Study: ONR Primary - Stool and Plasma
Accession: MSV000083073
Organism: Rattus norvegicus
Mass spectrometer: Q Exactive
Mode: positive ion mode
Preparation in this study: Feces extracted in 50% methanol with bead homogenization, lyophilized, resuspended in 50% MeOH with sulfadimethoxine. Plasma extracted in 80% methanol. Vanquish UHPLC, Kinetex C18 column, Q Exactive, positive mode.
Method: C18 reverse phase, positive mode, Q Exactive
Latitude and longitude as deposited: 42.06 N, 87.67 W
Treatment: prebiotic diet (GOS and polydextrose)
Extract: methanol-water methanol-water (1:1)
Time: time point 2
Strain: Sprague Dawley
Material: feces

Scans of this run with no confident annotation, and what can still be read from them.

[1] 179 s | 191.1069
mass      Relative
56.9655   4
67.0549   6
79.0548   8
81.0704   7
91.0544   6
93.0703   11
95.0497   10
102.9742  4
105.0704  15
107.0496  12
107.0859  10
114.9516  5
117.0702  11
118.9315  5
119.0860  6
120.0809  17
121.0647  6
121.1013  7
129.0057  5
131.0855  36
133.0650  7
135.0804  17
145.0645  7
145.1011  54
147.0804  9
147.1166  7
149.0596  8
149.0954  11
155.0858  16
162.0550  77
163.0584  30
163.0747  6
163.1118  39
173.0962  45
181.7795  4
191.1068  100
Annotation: Mass differences fit H2O to 173.0962, CO to 163.1118, CH2O2 to 145.1011, C2H4O2 to 131.0855. Small ions: 163.1118 C11H15O+, 147.1166 C11H15+, 145.1011 C11H13+, 135.0804 C9H11O+, 131.0855 C10H11+, 121.1013 C9H13+, 121.0647 C8H9O+, 120.0809 C8H10N+, 119.0860 C9H11+, 117.0702 C9H9+, 107.0859 C8H11+, 107.0496 C7H7O+, 105.0704 C8H9+, 95.0497 C6H7O+, 93.0703 C7H9+, 91.0544 C7H7+, 81.0704 C6H9+, 79.0548 C6H7+. Commonly read as 120.0809 (phenylalanine immonium), though other structures fit.

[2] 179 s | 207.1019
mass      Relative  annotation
56.9655   10
67.0548   6         C5H7+
69.0708   14        C5H9+
79.0550   11        C6H7+
91.0547   9         C7H7+
93.0703   8         C7H9+
95.0497   9         C6H7O+
105.0704  19        C8H9+
119.0856  22        C9H11+ loss of C3H4O3
120.0807  7
121.0654  7         C8H9O+ loss of C4H6O2
133.1012  13        C10H13+ loss of C2H2O3
145.1006  10        C11H13+ loss of CH2O3
147.0806  69        C10H11O+ loss of C2H4O2
147.1169  30
151.0389  100       C8H7O3+ loss of C4H8
161.0958  25        C11H13O+ loss of CH2O2
161.1323  15
163.0755  7         C10H11O2+ loss of C2H4O
172.0459  6
179.1062  11        C11H15O2+ loss of CO
189.0900  17
189.1273  13
207.1010  87        precursor
Annotation: The ion is C12H15O3+. This scan alone may not settle the call.

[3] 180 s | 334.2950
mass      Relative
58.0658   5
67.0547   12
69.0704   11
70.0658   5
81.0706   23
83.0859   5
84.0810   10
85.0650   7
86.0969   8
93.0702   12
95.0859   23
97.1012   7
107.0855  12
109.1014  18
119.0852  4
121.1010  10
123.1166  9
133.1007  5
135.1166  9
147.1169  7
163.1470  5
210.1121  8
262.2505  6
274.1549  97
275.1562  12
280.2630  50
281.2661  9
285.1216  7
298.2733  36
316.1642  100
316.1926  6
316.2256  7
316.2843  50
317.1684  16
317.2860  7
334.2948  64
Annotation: Tentative composition C18H40NO4+. The call may need more than this one scan.

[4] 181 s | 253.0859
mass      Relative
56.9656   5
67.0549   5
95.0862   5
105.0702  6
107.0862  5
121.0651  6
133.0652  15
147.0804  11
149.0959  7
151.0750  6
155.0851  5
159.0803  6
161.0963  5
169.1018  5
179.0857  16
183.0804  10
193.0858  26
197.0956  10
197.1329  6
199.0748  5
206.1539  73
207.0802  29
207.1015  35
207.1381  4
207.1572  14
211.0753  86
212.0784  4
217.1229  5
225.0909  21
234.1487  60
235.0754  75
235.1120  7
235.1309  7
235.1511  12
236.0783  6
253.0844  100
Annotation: Mass differences fit H2O to 235.0754, CO to 225.0909, C2H2O to 211.0753, CH2O2 to 207.0802. Small ions: 169.1018 C13H13+, 159.0803 C11H11O+, 121.0651 C8H9O+, 107.0862 C8H11+, 105.0702 C8H9+, 95.0862 C7H11+, 67.0549 C5H7+.

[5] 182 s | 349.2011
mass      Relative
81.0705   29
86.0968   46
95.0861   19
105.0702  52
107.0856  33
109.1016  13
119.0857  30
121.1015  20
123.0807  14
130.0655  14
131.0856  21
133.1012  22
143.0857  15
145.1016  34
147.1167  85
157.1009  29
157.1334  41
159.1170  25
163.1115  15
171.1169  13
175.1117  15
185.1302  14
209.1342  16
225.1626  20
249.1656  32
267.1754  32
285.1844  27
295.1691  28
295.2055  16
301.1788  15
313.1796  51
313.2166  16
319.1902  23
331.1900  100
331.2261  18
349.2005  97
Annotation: Mass differences fit CH2O to 319.1902, 2 H2O to 313.1796, 3 H2O to 295.1691. Small ions: 171.1169 C13H15+, 159.1170 C12H15+, 157.1334 C8H17N2O+, 157.1009 C12H13+, 147.1167 C11H15+, 145.1016 C11H13+, 143.0857 C11H11+, 133.1012 C10H13+, 131.0856 C10H11+, 130.0655 C9H8N+, 123.0807 C8H11O+, 121.1015 C9H13+, 119.0857 C9H11+, 109.1016 C8H13+, 107.0856 C8H11+, 105.0702 C8H9+, 95.0861 C7H11+, 86.0968 C5H12N+, 81.0705 C6H9+. Commonly read as 86.0968 (leucine or isoleucine immonium), though other structures fit.

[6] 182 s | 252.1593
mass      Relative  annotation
56.9655   4
69.9331   1
93.0701   2
105.0696  2
109.0652  2
119.0861  3         C9H11+
121.0653  3         C8H9O+
131.0855  2
133.0652  2
137.0605  2
145.1005  2
149.0835  4
149.0954  2
157.1010  4         C12H13+ loss of C2H9NO3
169.1014  2
175.1116  2
179.0848  4
181.1011  3         C14H13+ loss of H9NO3
183.0800  2
189.1272  2
193.0854  2
195.1170  4
197.0962  2
206.1539  63        C13H20NO+ loss of CH2O2
207.0802  6
207.0990  3
207.1580  3
209.1325  4
211.0749  14
217.1214  3
225.0908  3
234.1486  48        C14H20NO2+ loss of H2O
235.0755  17
235.1312  2
235.1520  4
252.1593  100       precursor
Annotation: The ion is C14H22NO3+. This scan alone may not settle the call.

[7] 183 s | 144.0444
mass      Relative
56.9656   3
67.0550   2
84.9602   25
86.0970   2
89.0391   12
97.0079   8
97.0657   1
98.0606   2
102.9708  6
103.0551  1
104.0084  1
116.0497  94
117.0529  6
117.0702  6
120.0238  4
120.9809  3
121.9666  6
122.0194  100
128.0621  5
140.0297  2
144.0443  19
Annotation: The ion is C9H6NO+.

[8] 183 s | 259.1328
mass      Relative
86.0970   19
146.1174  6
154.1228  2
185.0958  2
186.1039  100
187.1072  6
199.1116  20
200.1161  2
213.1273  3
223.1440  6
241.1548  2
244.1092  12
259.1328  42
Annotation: Mass differences fit C2H4O2 to 199.1116. Small ions: 86.0970 C5H12N+. Commonly read as 86.0970 (leucine or isoleucine immonium), though other structures fit.

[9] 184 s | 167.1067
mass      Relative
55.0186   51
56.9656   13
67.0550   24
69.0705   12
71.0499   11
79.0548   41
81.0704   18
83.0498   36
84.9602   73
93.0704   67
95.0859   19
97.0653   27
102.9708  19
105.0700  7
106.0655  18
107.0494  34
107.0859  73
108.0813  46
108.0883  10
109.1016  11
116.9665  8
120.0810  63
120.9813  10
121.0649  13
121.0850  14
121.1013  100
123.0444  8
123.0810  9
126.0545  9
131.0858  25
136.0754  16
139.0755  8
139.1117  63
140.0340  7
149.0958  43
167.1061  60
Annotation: Mass differences fit H2O to 149.0958, CO to 139.1117, CH2O2 to 121.1013, C2H4O2 to 107.0859. Small ions: 139.1117 C9H15O+, 136.0754 C8H10NO+, 123.0810 C8H11O+, 123.0444 C7H7O2+, 121.1013 C9H13+, 121.0649 C8H9O+, 120.0810 C8H10N+, 109.1016 C8H13+, 108.0813 C7H10N+, 107.0859 C8H11+, 107.0494 C7H7O+, 106.0655 C7H8N+, 105.0700 C8H9+, 97.0653 C6H9O+, 95.0859 C7H11+, 93.0704 C7H9+, 83.0498 C5H7O+, 81.0704 C6H9+, 79.0548 C6H7+, 69.0705 C5H9+. Commonly read as 136.0754 (tyrosine immonium), 120.0810 (phenylalanine immonium), though other structures fit.

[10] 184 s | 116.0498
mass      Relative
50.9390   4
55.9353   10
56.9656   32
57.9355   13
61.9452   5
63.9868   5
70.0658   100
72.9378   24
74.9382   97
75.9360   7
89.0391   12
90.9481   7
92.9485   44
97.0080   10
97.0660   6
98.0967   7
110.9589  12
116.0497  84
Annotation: Tentative composition C8H6N+. Possibly formed in the source. Some main peaks are unassigned, so the spectrum may be mixed.

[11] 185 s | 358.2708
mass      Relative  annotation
86.0970   100       C5H12N+
148.0522  12        C9H8O2+•
193.0137  13
199.1798  38
206.8037  6
Annotation: C18H36N3O4+; most likely C18H35N3O4 as [M+H]+. No structure assigned. This scan alone may not settle the call.
Possible structures for C18H35N3O4 [M+H]+ (probability): 0.12 Leu-leu-leu, CC(C)CC(N)C(=O)NC(CC(C)C)C(=O)NC(CC(C)C)C(=O)O; 0.03 Ile-Ile-Ile, CCC(C)C(N)C(=O)NC(C(=O)NC(C(=O)O)C(C)CC)C(C)CC; 0.85 something else

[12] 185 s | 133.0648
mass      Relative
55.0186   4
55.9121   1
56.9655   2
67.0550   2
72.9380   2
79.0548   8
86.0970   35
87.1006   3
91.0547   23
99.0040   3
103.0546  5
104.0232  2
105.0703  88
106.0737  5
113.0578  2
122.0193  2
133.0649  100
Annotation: Mass differences fit CO to 105.0703, C2H2O to 91.0547. Small ions: 105.0703 C8H9+, 103.0546 C8H7+, 91.0547 C7H7+, 86.0970 C5H12N+, 79.0548 C6H7+. Commonly read as 91.0547 (benzyl or tropylium), 86.0970 (leucine or isoleucine immonium), though other structures fit.

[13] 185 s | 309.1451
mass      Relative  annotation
55.0550   7         C4H7+
67.0551   1
71.0862   24        C5H11+
79.0549   1
81.0706   2         C6H9+
83.0861   17        C6H11+
84.0816   1
93.0706   1
95.0859   1
97.0656   1
99.0809   12        C6H11O+
107.0863  1
109.0652  2
121.0399  3         C6H5N2O+
121.0655  1
125.0964  1
126.0915  48        C7H12NO+
127.0947  1
133.1010  1
138.0906  2         C8H12NO+
139.0503  27        C6H7N2O2+
151.0755  3         C9H11O2+
151.1125  1
164.0712  1
166.0863  15        C9H12NO2+
184.0982  2
207.1393  1
218.1180  1
265.1556  1
273.1235  1
273.1848  1
291.1346  11        C15H19N2O4+ loss of H2O
291.1711  20
292.1385  1
292.1757  2
309.1449  100       precursor
Annotation: C15H21N2O5+; most likely C15H20N2O5 as [M+H]+. No structure assigned. This scan alone may not settle the call.

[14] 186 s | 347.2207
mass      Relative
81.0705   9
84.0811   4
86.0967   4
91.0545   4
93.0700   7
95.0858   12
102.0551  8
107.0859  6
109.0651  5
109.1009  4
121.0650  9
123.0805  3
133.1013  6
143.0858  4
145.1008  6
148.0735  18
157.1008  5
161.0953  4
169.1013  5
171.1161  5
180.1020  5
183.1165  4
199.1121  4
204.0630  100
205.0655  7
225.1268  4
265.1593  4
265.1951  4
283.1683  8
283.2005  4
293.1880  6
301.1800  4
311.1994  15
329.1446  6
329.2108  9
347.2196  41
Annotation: C21H31O4+; most likely C21H30O4 as [M+H]+. No structure assigned.

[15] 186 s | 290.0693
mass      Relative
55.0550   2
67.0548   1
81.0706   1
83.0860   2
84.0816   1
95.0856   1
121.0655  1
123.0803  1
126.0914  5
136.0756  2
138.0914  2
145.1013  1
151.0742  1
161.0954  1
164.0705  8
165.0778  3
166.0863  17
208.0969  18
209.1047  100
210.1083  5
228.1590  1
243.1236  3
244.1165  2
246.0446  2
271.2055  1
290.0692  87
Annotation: Ranked ion formulas (unconfirmed): C11H16NO6S+ (68% of fragment height). If right, neutral C11H15NO6S, [M+H]+. Assuming C11H16NO6S+: fragment formulas: 208.0969 C11H14NO3+, 166.0863 C9H12NO2+, 164.0705 C9H10NO2+, 126.0914 C7H12NO+.

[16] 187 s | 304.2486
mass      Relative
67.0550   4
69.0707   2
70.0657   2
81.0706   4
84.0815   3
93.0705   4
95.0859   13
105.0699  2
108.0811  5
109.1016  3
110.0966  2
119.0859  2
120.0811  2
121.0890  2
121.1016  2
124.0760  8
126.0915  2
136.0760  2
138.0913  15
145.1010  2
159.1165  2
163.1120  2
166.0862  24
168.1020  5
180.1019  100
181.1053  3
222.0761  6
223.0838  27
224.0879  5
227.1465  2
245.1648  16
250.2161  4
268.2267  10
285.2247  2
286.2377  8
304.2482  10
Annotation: Tentative composition C16H34NO4+. Some main peaks are unassigned, so the spectrum may be mixed.
